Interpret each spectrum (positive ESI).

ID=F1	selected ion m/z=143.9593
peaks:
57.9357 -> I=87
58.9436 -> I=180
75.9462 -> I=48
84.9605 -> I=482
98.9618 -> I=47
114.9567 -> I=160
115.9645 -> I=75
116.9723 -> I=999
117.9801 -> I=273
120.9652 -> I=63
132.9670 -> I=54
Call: Likely inorganic or metal-containing ion. (p = 0.80). Retention time: 8.4 min.

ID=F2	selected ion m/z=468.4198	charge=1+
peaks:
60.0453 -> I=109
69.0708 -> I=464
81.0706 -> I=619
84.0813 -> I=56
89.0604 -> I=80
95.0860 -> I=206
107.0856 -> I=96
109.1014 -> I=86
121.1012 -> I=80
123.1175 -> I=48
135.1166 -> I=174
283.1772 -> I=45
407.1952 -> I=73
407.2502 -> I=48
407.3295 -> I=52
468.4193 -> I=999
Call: Likely formula C32H53NO ([M+H]+, ion C32H54NO+). (p = 0.78). Retention time: 6.0 min.
Annotated peaks: m/z 60.0453 C2H6NO+; m/z 69.0708 C5H9+; m/z 81.0706 C6H9+; m/z 84.0813 C5H10N+; m/z 95.0860 C7H11+; m/z 107.0856 C8H11+; m/z 109.1014 C8H13+; m/z 121.1012 C9H13+; m/z 123.1175 C9H15+; m/z 135.1166 C10H15+; m/z 468.4193 C32H54NO+ precursor

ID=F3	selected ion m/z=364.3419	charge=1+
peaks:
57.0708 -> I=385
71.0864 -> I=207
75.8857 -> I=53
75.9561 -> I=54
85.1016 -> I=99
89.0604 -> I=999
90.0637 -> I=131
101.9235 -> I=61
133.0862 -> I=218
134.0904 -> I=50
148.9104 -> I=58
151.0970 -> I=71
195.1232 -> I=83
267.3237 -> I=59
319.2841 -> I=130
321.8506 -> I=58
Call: [M+NH4]+ of C20H42O4; a weak lead is 2-[2-(2-tetradecoxyethoxy)ethoxy]ethanol, CCCCCCCCCCCCCCOCCOCCOCCO or something close to it. (p = 0.52). Retention time: 5.4 min.
Possible structures for C20H42O4 [M+NH4]+ (probability): 2-[2-(2-tetradecoxyethoxy)ethoxy]ethanol, CCCCCCCCCCCCCCOCCOCCOCCO: 52%; something else: 48%
Annotated peaks: m/z 57.0708 C4H9+; m/z 71.0864 C5H11+; m/z 85.1016 C6H13+; m/z 151.0970 C6H15O4+; m/z 319.2841 C18H39O4+ loss of C2H7N

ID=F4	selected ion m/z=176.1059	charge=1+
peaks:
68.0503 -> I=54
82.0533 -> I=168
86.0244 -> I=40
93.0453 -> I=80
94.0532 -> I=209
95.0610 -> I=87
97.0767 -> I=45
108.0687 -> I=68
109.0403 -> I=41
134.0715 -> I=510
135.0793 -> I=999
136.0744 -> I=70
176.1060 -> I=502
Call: By mass alone: 134.0715 C7H8N3+. Retention time: 8.3 min.

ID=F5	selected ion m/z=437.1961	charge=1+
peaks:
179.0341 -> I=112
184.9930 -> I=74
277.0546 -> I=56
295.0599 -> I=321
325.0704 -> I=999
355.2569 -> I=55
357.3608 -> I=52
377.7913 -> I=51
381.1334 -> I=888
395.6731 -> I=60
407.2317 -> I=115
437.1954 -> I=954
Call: Likely formula C26H28O6 ([M+H]+, ion C26H29O6+). (p = 0.71). Retention time: 5.3 min.
Possible structures for C26H28O6 [M+H]+ (probability): Flemingsin, COc1cc(-c2coc3c(CC=C(C)C)c(O)c(CC=C(C)C)c(O)c3c2=O)ccc1O: 19%; COc1ccc(-c2cc(=O)c3c(O)c(CC=C(C)C)c(O)cc3o2)c(CC=C(C)C)c1O: 10%; COc1cc2oc(-c3ccc(O)cc3O)c(CC=C(C)C)c(=O)c2c(O)c1CC=C(C)C: 4%; COc1cc(O)ccc1-c1coc2c(CC=C(C)C)c(O)c(CC=C(C)C)c(O)c2c1=O: 4%; something else: 63%
Annotated peaks: m/z 179.0341 C9H7O4+; m/z 295.0599 C17H11O5+; m/z 381.1334 C22H21O6+ loss of C4H8; m/z 437.1954 C26H29O6+ precursor

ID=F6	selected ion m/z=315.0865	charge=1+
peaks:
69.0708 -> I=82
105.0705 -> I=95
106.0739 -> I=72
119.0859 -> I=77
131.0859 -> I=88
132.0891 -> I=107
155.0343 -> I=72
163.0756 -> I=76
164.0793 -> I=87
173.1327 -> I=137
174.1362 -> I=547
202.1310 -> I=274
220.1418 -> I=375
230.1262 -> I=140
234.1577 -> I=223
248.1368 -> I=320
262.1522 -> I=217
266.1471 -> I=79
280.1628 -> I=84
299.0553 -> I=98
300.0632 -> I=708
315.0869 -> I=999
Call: Likely formula C17H14O6 ([M+H]+, ion C17H15O6+). Much of the strong signal is not assigned to this ion. Retention time: 3.5 min.

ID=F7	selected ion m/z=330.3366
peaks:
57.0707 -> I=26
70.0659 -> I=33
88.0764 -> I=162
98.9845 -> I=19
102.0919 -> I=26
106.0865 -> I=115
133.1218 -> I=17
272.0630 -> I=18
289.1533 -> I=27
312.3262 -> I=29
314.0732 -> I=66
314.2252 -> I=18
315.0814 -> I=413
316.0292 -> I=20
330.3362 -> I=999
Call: The ion is C20H44NO2+. Retention time: 4.4 min.

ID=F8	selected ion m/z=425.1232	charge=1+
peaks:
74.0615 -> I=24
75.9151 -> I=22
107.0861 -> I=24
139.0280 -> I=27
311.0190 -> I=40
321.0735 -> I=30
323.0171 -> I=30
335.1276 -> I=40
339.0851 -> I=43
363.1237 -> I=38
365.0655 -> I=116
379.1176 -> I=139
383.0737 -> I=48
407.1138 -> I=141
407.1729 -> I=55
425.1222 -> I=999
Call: Tentative composition C23H21O8+. (p = 0.83). Retention time: 3.7 min.
Annotated peaks: m/z 107.0861 C8H11+; m/z 335.1276 C21H19O4+ loss of C2H2O4; m/z 363.1237 C22H19O5+ loss of CH2O3; m/z 365.0655 C20H13O7+ loss of C3H8O; m/z 379.1176 C22H19O6+ loss of CH2O2; m/z 407.1138 C23H19O7+ loss of H2O; m/z 425.1222 C23H21O8+ precursor

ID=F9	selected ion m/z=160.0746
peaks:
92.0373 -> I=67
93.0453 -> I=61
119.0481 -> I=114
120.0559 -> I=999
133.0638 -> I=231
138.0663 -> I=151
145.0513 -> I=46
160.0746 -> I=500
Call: Neutral losses: HCN to 133.0638. By mass alone: 120.0559 C6H6N3+, 93.0453 C5H5N2+. Retention time: 7.9 min.

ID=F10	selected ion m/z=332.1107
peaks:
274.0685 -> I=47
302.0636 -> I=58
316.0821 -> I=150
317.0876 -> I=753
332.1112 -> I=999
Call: Unassigned. Retention time: 4.3 min.

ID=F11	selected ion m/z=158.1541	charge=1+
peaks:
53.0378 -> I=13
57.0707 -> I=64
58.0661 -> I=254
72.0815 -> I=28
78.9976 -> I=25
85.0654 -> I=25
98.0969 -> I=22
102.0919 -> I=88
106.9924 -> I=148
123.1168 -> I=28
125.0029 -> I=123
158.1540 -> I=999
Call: [M+H]+ of C9H19NO, probably 2,2,6,6-Tetramethyl-4-piperidinol, CC1(C)CC(O)CC(C)(C)N1. (p = 0.71). Retention time: 5.3 min.
Possible structures for C9H19NO [M+H]+ (probability): 2,2,6,6-Tetramethyl-4-piperidinol, CC1(C)CC(O)CC(C)(C)N1: 71%; something else: 29%
Annotated peaks: m/z 53.0378 C4H5+; m/z 57.0707 C4H9+; m/z 58.0661 C3H8N+; m/z 72.0815 C4H10N+ loss of C5H10O; m/z 85.0654 C5H9O+ loss of C4H11N; m/z 98.0969 C6H12N+ loss of C3H8O; m/z 102.0919 C5H12NO+ loss of C4H8; m/z 123.1168 C9H15+ loss of H2O + NH3; m/z 158.1540 C9H20NO+ precursor

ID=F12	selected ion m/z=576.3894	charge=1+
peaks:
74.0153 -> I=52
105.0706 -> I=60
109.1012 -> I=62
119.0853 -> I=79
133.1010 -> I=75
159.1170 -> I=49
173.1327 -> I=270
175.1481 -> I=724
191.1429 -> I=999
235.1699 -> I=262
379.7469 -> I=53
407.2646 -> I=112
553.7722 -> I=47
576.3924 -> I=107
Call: Formula candidates: C33H54NO7+ (score 0.84, explains 77%). If C33H54NO7+: assigned ions: 235.1699 C15H23O2+, 191.1429 C13H19O+, 175.1481 C13H19+, 173.1327 C13H17+, 159.1170 C12H15+, 133.1010 C10H13+, 119.0853 C9H11+, 109.1012 C8H13+, 105.0706 C8H9+. Retention time: 6.0 min.

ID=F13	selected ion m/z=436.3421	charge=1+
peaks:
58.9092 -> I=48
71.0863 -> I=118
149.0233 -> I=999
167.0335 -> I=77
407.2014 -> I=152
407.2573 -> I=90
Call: Likely formula C26H42O4 ([M+NH4]+, ion C26H46NO4+). Likely class: Benzene and substituted derivatives. (p = 0.91). Retention time: 6.8 min.
Possible structures for C26H42O4 [M+NH4]+ (probability): Dinonyl phthalate, CCCCCCCCCOC(=O)c1ccccc1C(=O)OCCCCCCCCC: 11%; Octyl decyl phthalate, CCCCCCCCCCOC(=O)c1ccccc1C(=O)OCCCCCCCC: 5%; 1-O-heptyl 2-O-undecyl benzene-1,2-dicarboxylate, CCCCCCCCCCCOC(=O)c1ccccc1C(=O)OCCCCCCC: 4%; bis(2-ethylheptyl) benzene-1,2-dicarboxylate, CCCCCC(CC)COC(=O)c1ccccc1C(=O)OCC(CC)CCCCC: 3%; something else: 77%
Annotated peaks: m/z 71.0863 C5H11+; m/z 149.0233 C8H5O3+; m/z 167.0335 C8H7O4+

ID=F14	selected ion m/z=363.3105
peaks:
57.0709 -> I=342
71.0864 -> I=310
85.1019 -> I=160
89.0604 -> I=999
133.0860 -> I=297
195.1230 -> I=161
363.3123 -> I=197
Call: [M+H]+ of C20H42O5; probably 3,6,9,12-Tetraoxatetracosan-1-ol, CCCCCCCCCCCCOCCOCCOCCOCCO or a near isomer. Likely class: Organooxygen compounds. (p = 0.90). Retention time: 5.4 min.
Possible structures for C20H42O5 [M+H]+ (probability): 3,6,9,12-Tetraoxatetracosan-1-ol, CCCCCCCCCCCCOCCOCCOCCOCCO: 90%; something else: 10%
Annotated peaks: m/z 57.0709 C4H9+; m/z 71.0864 C5H11+; m/z 85.1019 C6H13+; m/z 195.1230 C8H19O5+; m/z 363.3123 C20H43O5+ precursor

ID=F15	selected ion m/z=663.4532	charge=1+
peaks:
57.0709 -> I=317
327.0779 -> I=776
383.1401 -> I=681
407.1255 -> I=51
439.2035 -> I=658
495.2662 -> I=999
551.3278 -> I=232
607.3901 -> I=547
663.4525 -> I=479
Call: Formula candidates: C44H59N2O3+ (score 0.20, explains 71%). Retention time: 8.1 min.

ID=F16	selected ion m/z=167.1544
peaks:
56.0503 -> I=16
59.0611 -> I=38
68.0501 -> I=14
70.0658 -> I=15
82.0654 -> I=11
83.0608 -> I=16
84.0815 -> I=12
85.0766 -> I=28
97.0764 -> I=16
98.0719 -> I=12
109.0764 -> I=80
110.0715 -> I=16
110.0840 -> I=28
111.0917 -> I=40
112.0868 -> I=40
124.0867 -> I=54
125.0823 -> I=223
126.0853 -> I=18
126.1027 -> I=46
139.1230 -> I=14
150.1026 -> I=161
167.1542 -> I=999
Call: Tentative composition C10H19N2+. The call may need more than this one scan. Retention time: 8.4 min.

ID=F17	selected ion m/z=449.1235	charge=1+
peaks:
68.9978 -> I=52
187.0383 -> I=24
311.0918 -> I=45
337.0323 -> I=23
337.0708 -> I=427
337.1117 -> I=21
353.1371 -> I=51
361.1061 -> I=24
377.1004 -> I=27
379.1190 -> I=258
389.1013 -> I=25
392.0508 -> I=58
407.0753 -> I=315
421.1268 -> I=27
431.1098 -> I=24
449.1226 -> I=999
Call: Tentative composition C25H21O8+. Possibly formed in the source. (p = 0.79). Retention time: 4.0 min.
Annotated peaks: m/z 68.9978 C3HO2+; m/z 311.0918 C18H15O5+; m/z 337.0708 C19H13O6+; m/z 379.1190 C22H19O6+ loss of C3H2O2; m/z 449.1226 C25H21O8+ precursor

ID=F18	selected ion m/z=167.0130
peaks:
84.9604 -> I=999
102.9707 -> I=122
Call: Likely inorganic or metal-containing ion. (p = 0.80). Retention time: 6.2 min.

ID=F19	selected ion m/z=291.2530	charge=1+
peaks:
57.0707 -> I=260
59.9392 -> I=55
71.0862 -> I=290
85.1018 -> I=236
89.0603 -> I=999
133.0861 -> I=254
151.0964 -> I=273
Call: [M+H]+ of C16H34O4; probably 2-[2-(2-decoxyethoxy)ethoxy]ethanol, CCCCCCCCCCOCCOCCOCCO or a near isomer. Likely class: Organooxygen compounds. (p = 0.73). Retention time: 4.6 min.
Possible structures for C16H34O4 [M+H]+ (probability): 2-[2-(2-decoxyethoxy)ethoxy]ethanol, CCCCCCCCCCOCCOCCOCCO: 73%; something else: 27%
Annotated peaks: m/z 57.0707 C4H9+; m/z 71.0862 C5H11+; m/z 85.1018 C6H13+; m/z 151.0964 C6H15O4+

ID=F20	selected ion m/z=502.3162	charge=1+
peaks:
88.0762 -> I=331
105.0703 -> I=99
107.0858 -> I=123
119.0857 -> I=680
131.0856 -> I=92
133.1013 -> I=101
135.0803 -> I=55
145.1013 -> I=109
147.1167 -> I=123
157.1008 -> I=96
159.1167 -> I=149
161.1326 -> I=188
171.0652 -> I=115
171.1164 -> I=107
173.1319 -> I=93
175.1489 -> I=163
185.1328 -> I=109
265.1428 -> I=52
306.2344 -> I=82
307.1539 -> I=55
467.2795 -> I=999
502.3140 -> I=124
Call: Tentative composition C29H44NO6+. (p = 0.69). Retention time: 3.8 min.
Annotated peaks: m/z 105.0703 C8H9+; m/z 107.0858 C8H11+; m/z 119.0857 C9H11+; m/z 131.0856 C10H11+; m/z 133.1013 C10H13+; m/z 135.0803 C9H11O+; m/z 145.1013 C11H13+; m/z 147.1167 C11H15+; m/z 157.1008 C12H13+; m/z 159.1167 C12H15+; m/z 161.1326 C12H17+; m/z 171.0652 C8H11O4+; m/z 171.1164 C13H15+; m/z 175.1489 C13H19+; m/z 185.1328 C14H17+; m/z 307.1539 C17H23O5+; m/z 467.2795 C29H39O5+ loss of H2O + NH3; m/z 502.3140 C29H44NO6+ precursor

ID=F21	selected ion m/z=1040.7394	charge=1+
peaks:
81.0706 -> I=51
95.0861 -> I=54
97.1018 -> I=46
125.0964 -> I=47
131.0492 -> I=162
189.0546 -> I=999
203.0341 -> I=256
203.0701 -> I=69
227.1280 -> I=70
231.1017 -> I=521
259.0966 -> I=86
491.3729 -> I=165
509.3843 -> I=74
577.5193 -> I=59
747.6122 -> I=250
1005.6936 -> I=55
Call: By mass alone: 95.0861 C7H11+, 81.0706 C6H9+. Retention time: 7.4 min.

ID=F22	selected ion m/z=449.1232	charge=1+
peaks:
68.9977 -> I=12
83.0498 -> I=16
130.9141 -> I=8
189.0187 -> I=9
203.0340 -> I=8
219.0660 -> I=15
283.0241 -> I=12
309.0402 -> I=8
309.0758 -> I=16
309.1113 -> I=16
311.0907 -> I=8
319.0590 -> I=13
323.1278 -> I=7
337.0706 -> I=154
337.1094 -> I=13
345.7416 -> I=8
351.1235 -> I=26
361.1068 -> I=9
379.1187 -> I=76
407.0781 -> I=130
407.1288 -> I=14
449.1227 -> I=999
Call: Neutral losses: C3H6 to 407.0781. By mass alone: 83.0498 C5H7O+. Retention time: 4.8 min.

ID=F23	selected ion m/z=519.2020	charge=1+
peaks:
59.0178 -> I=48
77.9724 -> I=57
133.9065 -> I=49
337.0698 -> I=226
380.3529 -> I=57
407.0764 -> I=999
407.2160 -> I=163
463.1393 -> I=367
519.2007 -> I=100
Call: Tentative composition C30H31O8+. (p = 0.71). Retention time: 5.4 min.
Annotated peaks: m/z 407.0764 C22H15O8+; m/z 463.1393 C26H23O8+ loss of C4H8; m/z 519.2007 C30H31O8+ precursor

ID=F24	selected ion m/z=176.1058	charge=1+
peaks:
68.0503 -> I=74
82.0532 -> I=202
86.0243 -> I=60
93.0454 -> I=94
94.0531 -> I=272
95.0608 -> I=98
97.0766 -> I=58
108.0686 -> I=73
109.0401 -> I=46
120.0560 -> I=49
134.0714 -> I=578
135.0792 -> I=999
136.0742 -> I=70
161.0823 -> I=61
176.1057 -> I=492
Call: By mass alone: 161.0823 C8H9N4+, 134.0714 C7H8N3+, 97.0766 C5H9N2+. Retention time: 7.5 min.

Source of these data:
Source: Croton thorelii
Acquired on: Q Exactive
Study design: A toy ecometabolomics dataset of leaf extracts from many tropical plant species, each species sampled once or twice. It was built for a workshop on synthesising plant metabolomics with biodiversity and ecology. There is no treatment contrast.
Preparation in this study: Leaves extracted with 100% ethyl acetate, C18 solid phase extraction, reverse phase C18 LC-MS on Q Exactive, positive electrospray ionization.
Extract: ethyl acetate (100%)
Material: leaves
Method: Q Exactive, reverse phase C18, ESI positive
Study: sdiv ecometabolomics toydataset
Tags: ecometabolomics
